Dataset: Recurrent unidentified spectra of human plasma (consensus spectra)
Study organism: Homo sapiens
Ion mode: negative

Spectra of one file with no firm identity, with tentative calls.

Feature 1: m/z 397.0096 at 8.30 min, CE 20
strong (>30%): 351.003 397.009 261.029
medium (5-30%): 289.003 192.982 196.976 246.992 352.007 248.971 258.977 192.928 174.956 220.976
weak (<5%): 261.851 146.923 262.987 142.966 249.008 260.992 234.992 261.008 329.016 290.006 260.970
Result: Likely metal adduct ion.

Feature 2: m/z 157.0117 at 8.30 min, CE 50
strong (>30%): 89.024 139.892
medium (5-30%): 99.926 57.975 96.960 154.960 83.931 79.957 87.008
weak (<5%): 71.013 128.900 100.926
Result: Low-mass fragments fit 89.024 C3H5O3-, 87.008 C3H3O3-. No confident formula. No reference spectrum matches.

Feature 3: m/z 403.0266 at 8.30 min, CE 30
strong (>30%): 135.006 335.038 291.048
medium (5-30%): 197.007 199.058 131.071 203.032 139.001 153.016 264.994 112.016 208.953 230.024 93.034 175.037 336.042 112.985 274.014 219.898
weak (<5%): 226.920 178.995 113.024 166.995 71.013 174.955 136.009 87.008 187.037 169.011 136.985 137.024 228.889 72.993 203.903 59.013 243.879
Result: Low-mass fragments fit 131.071 C6H11O3-, 93.034 C6H5O-. Tentative formulas, best first: C14H15N2O8S2- 0.12. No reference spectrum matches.

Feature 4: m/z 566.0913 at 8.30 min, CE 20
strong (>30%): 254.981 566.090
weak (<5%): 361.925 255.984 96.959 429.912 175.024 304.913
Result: Likely inorganic or metal-containing ion.

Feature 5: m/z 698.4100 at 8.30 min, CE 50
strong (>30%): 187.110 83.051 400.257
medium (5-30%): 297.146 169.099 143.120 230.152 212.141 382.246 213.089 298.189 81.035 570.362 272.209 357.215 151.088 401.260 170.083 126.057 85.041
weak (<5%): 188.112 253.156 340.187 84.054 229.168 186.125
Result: Low-mass fragments fit 170.083 C8H12NO3-, 151.088 C8H11N2O-, 126.057 C6H8NO2-. No confident formula. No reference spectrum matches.

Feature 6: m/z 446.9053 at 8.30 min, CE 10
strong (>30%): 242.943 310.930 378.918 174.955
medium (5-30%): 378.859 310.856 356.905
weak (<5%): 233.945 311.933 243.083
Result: Likely inorganic or metal-containing ion.

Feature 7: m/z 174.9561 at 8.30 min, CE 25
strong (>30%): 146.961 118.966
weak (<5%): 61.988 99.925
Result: Probably not a sample metabolite as such: calcium adduct ion, CaC3H3O6-.

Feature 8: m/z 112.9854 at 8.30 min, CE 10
strong (>30%): 68.995 [CF3- (CO2 lost)] 112.985 [precursor]
Result: [M-H]- of C2HF3O2, probably Trifluoroacetic acid, O=C(O)C(F)(F)F. Likely class: Carboxylic acids and derivatives.
Ranked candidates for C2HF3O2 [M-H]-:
- Trifluoroacetic acid, O=C(O)C(F)(F)F, p=82%
- none of these, p=18%

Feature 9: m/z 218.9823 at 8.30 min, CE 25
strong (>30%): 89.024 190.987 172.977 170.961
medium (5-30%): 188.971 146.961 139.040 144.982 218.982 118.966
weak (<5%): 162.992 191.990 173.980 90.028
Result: Likely inorganic or metal-containing ion.

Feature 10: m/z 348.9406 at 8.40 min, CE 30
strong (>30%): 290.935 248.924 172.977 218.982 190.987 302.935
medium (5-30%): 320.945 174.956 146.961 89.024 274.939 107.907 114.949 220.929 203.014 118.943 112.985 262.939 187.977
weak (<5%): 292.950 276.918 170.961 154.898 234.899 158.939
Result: Likely inorganic or metal-containing ion.

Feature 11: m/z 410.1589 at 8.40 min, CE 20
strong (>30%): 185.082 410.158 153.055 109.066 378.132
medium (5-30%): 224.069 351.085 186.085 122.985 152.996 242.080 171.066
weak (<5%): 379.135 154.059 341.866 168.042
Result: Losses from the precursor: CH4O to 378.132, C3H9N to 351.085. Low-mass fragments fit 153.055 C8H9O3-, 109.066 C7H9O-. Tentative formulas, best first: C16H29NO9P- 0.37. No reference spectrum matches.

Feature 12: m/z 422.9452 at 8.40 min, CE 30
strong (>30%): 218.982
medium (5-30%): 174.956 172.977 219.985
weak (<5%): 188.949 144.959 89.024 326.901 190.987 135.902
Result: Likely inorganic or metal-containing ion.

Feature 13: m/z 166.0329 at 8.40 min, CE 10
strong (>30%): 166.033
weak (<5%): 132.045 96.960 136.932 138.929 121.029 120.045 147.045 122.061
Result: C8H8NOS-; most likely C8H9NOS as [M-H]-. No structure assigned.

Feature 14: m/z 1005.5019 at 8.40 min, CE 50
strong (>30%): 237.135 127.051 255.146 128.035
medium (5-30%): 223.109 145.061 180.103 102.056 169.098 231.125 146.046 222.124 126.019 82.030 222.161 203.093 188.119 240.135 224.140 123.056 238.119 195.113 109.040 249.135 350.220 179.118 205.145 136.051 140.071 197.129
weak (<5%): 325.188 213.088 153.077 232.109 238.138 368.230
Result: Low-mass fragments fit 169.098 C8H13N2O2-, 145.061 C5H9N2O3-, 140.071 C7H10NO2-, 128.035 C5H6NO3-, 127.051 C5H7N2O2-, 126.019 C5H4NO3-, 123.056 C6H7N2O-, 109.040 C5H5N2O-, 102.056 C4H8NO2-, 82.030 C4H4NO-. No confident formula. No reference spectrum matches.

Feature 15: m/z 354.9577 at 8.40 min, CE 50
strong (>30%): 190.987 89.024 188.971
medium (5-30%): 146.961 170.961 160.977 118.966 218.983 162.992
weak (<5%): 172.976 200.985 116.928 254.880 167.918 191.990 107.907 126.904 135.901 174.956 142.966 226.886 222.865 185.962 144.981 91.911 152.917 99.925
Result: Likely inorganic or metal-containing ion.

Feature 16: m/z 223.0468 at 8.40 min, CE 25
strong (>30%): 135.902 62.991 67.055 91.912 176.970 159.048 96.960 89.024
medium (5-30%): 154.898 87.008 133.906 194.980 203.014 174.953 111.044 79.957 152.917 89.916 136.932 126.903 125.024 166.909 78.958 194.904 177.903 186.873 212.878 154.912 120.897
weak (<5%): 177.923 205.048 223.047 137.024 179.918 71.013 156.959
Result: Likely inorganic or metal-containing ion.
